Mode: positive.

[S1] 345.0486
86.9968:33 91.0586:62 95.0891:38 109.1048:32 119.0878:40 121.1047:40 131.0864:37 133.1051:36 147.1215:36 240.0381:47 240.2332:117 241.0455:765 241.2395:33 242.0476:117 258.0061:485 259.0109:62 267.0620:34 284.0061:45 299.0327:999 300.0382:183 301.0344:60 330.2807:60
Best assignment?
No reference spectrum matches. Tentative formulas, best first: C10H15N2NaO8P+ (73% of fragment height); C14H9N4O7+ (64% of fragment height). Retention 5.4 min.

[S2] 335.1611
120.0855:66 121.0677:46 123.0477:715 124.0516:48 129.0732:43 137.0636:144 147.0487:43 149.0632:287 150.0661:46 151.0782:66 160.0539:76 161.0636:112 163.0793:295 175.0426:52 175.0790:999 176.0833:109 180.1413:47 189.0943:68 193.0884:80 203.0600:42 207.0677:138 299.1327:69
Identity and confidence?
Best ion formula, uncertain: C17H23N2O5+. Another ion of the same compound would help confirm this. Some main peaks are unassigned, so the spectrum may be mixed. Retention 3.2 min.

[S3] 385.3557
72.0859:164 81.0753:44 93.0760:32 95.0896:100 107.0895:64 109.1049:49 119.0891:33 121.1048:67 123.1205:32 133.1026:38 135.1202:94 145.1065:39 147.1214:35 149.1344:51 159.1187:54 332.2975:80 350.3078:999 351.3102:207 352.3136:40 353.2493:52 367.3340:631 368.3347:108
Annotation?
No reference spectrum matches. Formula: undetermined. Retention 5.3 min.

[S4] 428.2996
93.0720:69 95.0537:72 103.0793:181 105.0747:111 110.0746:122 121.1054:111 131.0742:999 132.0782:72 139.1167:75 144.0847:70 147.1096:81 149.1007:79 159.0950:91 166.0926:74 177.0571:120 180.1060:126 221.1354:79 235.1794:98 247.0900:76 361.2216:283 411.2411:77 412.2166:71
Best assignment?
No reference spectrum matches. Formula: undetermined. Retention 4.3 min.

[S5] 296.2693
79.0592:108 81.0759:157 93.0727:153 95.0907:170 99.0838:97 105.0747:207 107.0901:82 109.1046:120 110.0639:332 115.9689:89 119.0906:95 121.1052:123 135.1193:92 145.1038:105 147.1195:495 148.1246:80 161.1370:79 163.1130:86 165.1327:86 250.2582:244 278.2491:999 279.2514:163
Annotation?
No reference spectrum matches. Formula: undetermined. Retention 7.1 min.

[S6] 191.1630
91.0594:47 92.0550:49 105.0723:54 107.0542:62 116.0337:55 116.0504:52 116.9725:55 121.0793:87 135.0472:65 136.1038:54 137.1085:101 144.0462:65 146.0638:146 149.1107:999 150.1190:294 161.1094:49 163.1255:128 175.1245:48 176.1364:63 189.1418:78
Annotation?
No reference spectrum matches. Formula: undetermined. Retention 2.9 min.

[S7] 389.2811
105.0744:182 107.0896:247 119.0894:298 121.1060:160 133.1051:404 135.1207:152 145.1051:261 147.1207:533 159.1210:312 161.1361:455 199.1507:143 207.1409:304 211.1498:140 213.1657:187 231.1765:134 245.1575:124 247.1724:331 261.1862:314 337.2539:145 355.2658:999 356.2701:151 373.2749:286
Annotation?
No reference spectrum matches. Formula: undetermined. Retention 4.9 min.

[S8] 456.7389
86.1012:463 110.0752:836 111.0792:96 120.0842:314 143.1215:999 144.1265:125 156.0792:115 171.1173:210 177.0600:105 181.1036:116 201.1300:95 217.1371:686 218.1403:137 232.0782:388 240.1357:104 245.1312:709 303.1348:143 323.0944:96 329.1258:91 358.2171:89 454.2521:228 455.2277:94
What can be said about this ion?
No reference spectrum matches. Formula: undetermined. Retention 3.7 min.

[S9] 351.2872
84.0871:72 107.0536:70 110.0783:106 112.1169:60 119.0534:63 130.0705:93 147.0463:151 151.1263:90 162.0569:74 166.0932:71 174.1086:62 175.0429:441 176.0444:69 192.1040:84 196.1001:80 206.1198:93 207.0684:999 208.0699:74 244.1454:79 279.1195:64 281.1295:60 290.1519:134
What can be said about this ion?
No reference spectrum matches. Formula: undetermined. Retention 3.3 min.

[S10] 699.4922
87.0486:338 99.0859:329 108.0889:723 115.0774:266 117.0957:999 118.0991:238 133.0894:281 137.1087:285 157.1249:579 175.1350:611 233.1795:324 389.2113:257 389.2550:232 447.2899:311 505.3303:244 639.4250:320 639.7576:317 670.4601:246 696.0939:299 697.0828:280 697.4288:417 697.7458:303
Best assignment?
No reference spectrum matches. Formula: undetermined. Retention 8.6 min.

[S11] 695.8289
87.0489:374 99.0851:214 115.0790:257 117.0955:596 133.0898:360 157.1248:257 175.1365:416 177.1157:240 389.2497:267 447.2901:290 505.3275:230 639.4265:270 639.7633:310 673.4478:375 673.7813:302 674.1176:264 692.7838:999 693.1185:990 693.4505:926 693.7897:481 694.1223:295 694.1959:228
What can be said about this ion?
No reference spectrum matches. Formula: undetermined. Neutral losses: C4H8 to 639.7633. Retention 9.5 min.

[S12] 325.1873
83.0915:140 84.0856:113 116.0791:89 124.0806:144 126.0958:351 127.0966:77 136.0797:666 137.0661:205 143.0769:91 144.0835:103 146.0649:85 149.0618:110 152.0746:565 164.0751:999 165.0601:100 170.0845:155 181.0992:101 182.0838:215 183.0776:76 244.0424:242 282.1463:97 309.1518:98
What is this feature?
Best ion formula, uncertain: C15H25N4O4+. This spectrum alone may not be enough to confirm it. Some main peaks are unassigned, so the spectrum may be mixed. Retention 3.5 min.

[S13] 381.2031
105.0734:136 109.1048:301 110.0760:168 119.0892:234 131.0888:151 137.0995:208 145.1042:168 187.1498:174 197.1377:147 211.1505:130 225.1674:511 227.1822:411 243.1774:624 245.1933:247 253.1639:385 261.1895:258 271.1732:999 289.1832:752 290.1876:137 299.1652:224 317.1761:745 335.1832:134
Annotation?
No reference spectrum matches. Formula: undetermined. Retention 3.3 min.

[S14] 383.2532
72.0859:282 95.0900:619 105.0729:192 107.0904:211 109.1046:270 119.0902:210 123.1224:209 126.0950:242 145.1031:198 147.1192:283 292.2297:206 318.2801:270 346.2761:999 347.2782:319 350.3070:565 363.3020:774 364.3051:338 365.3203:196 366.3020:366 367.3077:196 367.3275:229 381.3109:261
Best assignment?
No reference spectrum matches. Formula: undetermined. Retention 5.4 min.

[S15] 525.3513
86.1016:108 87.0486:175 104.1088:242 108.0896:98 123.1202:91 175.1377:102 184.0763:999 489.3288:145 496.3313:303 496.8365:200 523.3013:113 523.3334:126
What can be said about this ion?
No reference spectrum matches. Formula: undetermined. Neutral losses: 2 H2O to 489.3288. Retention 7.4 min.

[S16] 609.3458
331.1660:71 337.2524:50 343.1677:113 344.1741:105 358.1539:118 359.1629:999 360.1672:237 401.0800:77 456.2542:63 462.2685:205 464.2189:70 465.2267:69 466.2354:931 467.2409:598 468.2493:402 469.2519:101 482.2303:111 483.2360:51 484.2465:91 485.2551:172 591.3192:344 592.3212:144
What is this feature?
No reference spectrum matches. Tentative formulas, best first: C37H45N4O4+ (90% of fragment height). Retention 4.2 min.

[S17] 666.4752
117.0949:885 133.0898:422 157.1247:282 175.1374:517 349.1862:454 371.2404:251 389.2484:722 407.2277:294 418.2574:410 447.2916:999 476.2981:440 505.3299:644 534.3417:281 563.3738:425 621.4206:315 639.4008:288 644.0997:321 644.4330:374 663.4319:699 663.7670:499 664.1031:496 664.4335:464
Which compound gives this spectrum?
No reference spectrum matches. Formula: undetermined. Neutral losses: C2H7N to 621.4206. Retention 9.6 min.

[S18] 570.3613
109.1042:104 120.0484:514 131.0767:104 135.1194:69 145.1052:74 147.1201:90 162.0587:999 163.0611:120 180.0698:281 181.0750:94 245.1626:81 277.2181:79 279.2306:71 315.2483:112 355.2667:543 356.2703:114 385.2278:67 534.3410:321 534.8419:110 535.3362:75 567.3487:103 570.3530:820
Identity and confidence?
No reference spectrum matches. Formula: undetermined. Neutral losses: 2 H2O to 534.3410. Retention 6.6 min.

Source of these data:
Organism: Mus musculus
Instrument: impact
Method: LC-MS C18 positive ESI, maXis Impact
Time: day 28 post-infection
Infection phase: post
Latitude and longitude as deposited: 32.84 N, 117.26 W
Treatment: Trypanosoma cruzi infection (CL+Luc)
Extract: 50% methanol
Material: feces
Health: Chagas disease (infected)
MassIVE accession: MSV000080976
